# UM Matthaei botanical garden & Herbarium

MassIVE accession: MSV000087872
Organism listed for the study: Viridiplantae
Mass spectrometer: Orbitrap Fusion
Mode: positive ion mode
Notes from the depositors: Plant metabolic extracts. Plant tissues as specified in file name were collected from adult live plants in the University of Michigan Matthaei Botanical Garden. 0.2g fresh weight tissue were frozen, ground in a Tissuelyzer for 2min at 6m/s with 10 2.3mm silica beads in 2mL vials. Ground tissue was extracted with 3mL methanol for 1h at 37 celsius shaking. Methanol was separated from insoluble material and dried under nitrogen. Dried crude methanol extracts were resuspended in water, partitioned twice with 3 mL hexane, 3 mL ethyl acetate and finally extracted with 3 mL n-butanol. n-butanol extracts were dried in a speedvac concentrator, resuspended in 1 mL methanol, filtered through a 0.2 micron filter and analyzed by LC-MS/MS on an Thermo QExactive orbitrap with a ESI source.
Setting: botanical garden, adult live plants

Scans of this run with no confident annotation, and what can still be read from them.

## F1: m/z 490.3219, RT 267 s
strong (>30%): 59.050 [C3H7O+] 89.060 [C4H9O2+] 103.076 [C5H11O2+ from *CCOCCOC] 133.086 [C6H13O3+] 147.101 [C7H15O3+ from *CCOCCOCCOC]
medium (5-30%): 177.112 [C8H17O4+] 473.295 [C21H45O11+ (loss of NH3)]
weak (<5%): 73.065 86.097 87.044 [C4H7O2+] 117.091 [C6H13O2+] 131.070 189.127 221.137 490.324 [precursor]
Annotation: Likely COCCOCCOCCOCCOCCOCCOCCOCCOCCOCCO (C21H44O11, [M+NH4]+). Class: Organooxygen compounds.
Chance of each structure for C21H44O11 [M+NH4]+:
  COCCOCCOCCOCCOCCOCCOCCOCCOCCOCCO, p=0.74
  none of these, p=0.26

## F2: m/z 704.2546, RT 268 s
strong (>30%): 149.060 [C9H9O2+] 153.055 [C8H9O3+] 211.060 [C10H11O5+] 361.128 [C19H21O7+]
medium (5-30%): 121.065 [C8H9O+] 133.028 [C8H5O2+] 136.076 155.070 [C8H11O3+] 164.071 [C9H10NO2+] 165.054 [C9H9O3+] 177.054 [C10H9O3+] 183.065 [C9H11O4+] 303.122 [C17H19O5+] 312.125
weak (<5%): 86.097 127.076 [C7H11O2+] 150.067 330.137
Annotation: Best ion formula, uncertain: C34H42NO15+.

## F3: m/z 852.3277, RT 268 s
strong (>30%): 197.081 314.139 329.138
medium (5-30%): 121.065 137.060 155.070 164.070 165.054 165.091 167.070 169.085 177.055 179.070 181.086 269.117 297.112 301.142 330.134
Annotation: Small ions: 167.070 C9H11O3+, 155.070 C8H11O3+, 121.065 C8H9O+.

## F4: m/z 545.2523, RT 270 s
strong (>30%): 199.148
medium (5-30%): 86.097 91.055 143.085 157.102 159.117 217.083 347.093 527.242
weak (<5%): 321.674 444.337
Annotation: Small ions: 159.117 C12H15+, 143.085 C11H11+.

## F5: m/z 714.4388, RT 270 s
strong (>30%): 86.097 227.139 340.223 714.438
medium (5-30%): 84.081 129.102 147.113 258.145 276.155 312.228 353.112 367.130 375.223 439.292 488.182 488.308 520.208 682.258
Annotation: Small ions: 147.113 C6H15N2O2+, 129.102 C6H13N2O+, 86.097 C5H12N+, 84.081 C5H10N+.

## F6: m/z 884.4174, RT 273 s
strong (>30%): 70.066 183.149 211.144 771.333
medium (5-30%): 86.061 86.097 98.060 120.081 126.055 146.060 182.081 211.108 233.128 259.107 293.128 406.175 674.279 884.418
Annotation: Small ions: 146.060 C9H8NO+, 126.055 C6H8NO2+, 120.081 C8H10N+, 98.060 C5H8NO+, 86.097 C5H12N+.

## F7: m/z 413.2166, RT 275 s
strong (>30%): 175.112 [C12H15O+] 233.153 [C15H21O2+] 251.164 [C15H23O3+]
medium (5-30%): 85.029 [C4H5O2+] 127.039 [C6H7O3+] 145.049 [C6H9O4+] 173.096 [C12H13O+] 197.132 [C15H17+] 215.143 [C15H19O+] 413.215 [precursor]
weak (<5%): 69.034 97.029 [C5H5O2+] 121.065 157.101
Annotation: Likely formula C21H32O8 ([M+H]+, ion C21H33O8+).

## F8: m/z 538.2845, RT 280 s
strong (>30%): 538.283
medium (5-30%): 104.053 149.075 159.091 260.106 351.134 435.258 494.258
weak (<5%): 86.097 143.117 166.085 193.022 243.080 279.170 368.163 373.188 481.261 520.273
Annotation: Ion formula C24H44NO12+; adduct and structure open. This scan alone may not settle the call.

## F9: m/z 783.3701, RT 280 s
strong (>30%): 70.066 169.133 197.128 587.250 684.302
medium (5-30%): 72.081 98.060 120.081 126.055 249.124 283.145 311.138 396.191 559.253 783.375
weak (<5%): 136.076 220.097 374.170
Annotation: Small ions: 169.133 C9H17N2O+, 126.055 C6H8NO2+, 120.081 C8H10N+, 98.060 C5H8NO+, 72.081 C4H10N+.

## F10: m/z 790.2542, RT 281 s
strong (>30%): 149.060 [C9H9O2+] 191.070 [C11H11O3+] 211.060 [C10H11O5+] 213.075 [C10H13O5+] 361.127 [C19H21O7+]
medium (5-30%): 85.029 [C4H5O2+] 127.039 [C6H7O3+] 133.028 [C8H5O2+] 153.054 [C8H9O3+] 155.070 [C8H11O3+] 165.055 [C9H9O3+] 177.055 [C10H9O3+] 183.065 [C9H11O4+] 203.070 [C12H11O3+] 229.086 [C14H13O3+] 233.080 [C13H13O4+] 257.081 [C15H13O4+] 524.192 [C28H30NO9+]
Annotation: Best ion formula, uncertain: C37H44NO18+. Another ion of the same compound would help confirm this.

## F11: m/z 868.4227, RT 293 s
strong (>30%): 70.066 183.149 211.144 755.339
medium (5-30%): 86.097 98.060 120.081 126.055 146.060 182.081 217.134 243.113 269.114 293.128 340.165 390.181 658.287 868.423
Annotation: Small ions: 126.055 C6H8NO2+, 120.081 C8H10N+, 98.060 C5H8NO+, 86.097 C5H12N+.

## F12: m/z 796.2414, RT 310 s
strong (>30%): 540.185 548.188 [C28H31NNaO9+] 752.252 [C36H43NNaO15+ (loss of CO2)] 796.241 [precursor]
medium (5-30%): 186.052 [C9H9NNaO2+] 218.055 334.100 336.121 [C18H19NNaO4+] 347.110 [C16H20NaO7+] 364.141 390.115 [C17H21NNaO8+] 434.105 [C18H21NNaO10+] 480.166 [C26H26NO8+] 498.174 558.192 [C35H28NO6+] 584.174 600.202 [C25H37NaO15+•] 710.245 [C36H40NO14+ (loss of CH3NaO3)]
Annotation: Best ion formula, uncertain: C37H43NNaO17+. Another ion of the same compound would help confirm this.

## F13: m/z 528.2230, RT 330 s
strong (>30%): 197.081 [C10H13O4+]
medium (5-30%): 121.065 [C8H9O+] 137.060 [C8H9O2+] 155.070 [C8H11O3+] 164.070 [C9H10NO2+] 165.054 [C9H9O3+] 165.091 [C10H13O2+] 169.086 [C9H13O3+] 177.055 [C10H9O3+] 181.085 [C10H13O3+] 269.117 [C17H17O3+] 301.143 [C18H21O4+] 314.138 [C18H20NO4+] 329.138 [C19H21O5+]
weak (<5%): 136.076 149.060 167.070 179.070
Annotation: Likely formula C28H33NO9 ([M+H]+, ion C28H34NO9+). Another ion of the same compound would help confirm this.

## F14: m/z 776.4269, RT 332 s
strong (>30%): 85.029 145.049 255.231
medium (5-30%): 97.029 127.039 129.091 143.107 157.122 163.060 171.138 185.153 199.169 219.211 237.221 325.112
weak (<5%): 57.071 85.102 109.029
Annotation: Small ions: 171.138 C10H19O2+, 163.060 C6H11O5+, 157.122 C9H17O2+, 145.049 C6H9O4+, 143.107 C8H15O2+, 129.091 C7H13O2+, 127.039 C6H7O3+, 97.029 C5H5O2+, 85.029 C4H5O2+.

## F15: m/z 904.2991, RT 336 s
strong (>30%): 383.109 545.163 [C25H30NaO12+] 742.248 904.299 [precursor]
medium (5-30%): 75.931 255.220 369.094 [C18H18NaO7+] 402.307 482.821 513.302 529.167 [C25H30NaO11+] 530.182 [C30H28NO8+] 531.149 546.172 [C28H29NNaO9+] 763.747
Annotation: Best ion formula, uncertain: C44H51NNaO18+.

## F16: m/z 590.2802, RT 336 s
strong (>30%): 127.039 [C6H7O3+] 139.112 [C9H15O+] 157.122 [C9H17O2+] 199.133 [C11H19O3+] 325.164 [C17H25O6+] 329.159 [C16H25O7+] 343.174 383.207 [C20H31O7+]
medium (5-30%): 109.029 [C6H5O2+] 111.117 [C8H15+] 135.117 [C10H15+] 153.127 [C10H17O+] 163.075 [C10H11O2+] 181.122 [C11H17O2+] 203.128 [C10H19O4+] 211.169 [C13H23O2+] 239.164 [C14H23O3+] 311.149 [C16H23O6+]
Annotation: Likely formula C27H40O13 ([M+NH4]+, ion C27H44NO13+). This scan alone may not settle the call.

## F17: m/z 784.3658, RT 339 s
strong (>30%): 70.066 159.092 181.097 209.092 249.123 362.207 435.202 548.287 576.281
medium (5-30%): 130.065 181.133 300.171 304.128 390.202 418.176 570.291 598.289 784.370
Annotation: Small ions: 159.092 C10H11N2+, 130.065 C9H8N+.

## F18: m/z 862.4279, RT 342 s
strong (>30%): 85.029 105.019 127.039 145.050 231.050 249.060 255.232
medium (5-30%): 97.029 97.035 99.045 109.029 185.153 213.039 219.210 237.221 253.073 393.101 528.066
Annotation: Small ions: 145.050 C6H9O4+, 127.039 C6H7O3+, 109.029 C6H5O2+, 105.019 C3H5O4+, 99.045 C5H7O2+, 85.029 C4H5O2+.

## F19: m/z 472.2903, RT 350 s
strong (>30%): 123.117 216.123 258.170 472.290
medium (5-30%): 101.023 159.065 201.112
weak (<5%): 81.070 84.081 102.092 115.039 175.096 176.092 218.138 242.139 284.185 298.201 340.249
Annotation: Tentative formulas, best first: C24H42NO8+ 0.78. Under C24H42NO8+: fragment formulas: 258.170 C13H24NO4+, 218.138 C10H20NO4+, 216.123 C10H18NO4+, 201.112 C10H17O4+, 176.092 C7H14NO4+, 159.065 C7H11O4+, 123.117 C9H15+, 115.039 C5H7O3+, 101.023 C4H5O3+, 81.070 C6H9+.

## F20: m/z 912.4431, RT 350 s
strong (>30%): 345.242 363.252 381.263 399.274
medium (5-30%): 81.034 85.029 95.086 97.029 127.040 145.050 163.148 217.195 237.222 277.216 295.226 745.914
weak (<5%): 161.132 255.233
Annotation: Small ions: 163.148 C12H19+, 145.050 C6H9O4+, 97.029 C5H5O2+.

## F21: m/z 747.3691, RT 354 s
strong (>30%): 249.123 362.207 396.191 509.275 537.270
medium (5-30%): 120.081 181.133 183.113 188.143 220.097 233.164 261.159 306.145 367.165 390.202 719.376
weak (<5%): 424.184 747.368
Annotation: Neutral losses: CO to 719.376. Small ions: 120.081 C8H10N+.

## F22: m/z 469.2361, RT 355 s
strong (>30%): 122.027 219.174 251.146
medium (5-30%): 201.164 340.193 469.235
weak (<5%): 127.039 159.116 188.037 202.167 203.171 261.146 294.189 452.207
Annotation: Neutral losses: C5H7NO3 to 340.193. Tentative formulas, best first: C23H37N2O6S+ 0.77. Under C23H37N2O6S+: fragments: 340.193 C18H30NO3S+, 251.146 C15H23OS+, 219.174 C15H23O+, 201.164 C15H21+, 122.027 C3H8NO2S+.

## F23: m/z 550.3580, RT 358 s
strong (>30%): 243.159 [C13H23O4+] 317.247 335.257 353.268 [C21H37O4+]
medium (5-30%): 99.081 [C6H11O+] 109.101 [C8H13+] 127.112 [C8H15O+] 147.116 [C11H15+] 161.133 [C12H17+] 165.127 [C11H17O+] 184.073 193.122 [C12H17O2+] 207.138 [C13H19O2+] 229.143 [C12H21O4+] 237.184 [C15H25O2+] 255.195 [C15H27O3+] 299.236 [C21H31O+] 371.278 [C21H39O5+]
Annotation: Likely formula C27H48O10 ([M+NH4]+, ion C27H52NO10+).

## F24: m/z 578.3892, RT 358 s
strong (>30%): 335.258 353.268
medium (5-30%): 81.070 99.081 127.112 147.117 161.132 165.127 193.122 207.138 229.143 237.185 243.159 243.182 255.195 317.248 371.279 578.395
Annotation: Small ions: 165.127 C11H17O+, 161.132 C12H17+, 147.117 C11H15+, 127.112 C8H15O+, 99.081 C6H11O+, 81.070 C6H9+.

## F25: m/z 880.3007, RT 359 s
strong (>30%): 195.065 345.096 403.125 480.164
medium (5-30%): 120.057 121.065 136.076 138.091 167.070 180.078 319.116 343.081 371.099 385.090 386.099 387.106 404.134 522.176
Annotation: Small ions: 138.091 C8H12NO+, 136.076 C8H10NO+, 121.065 C8H9O+.
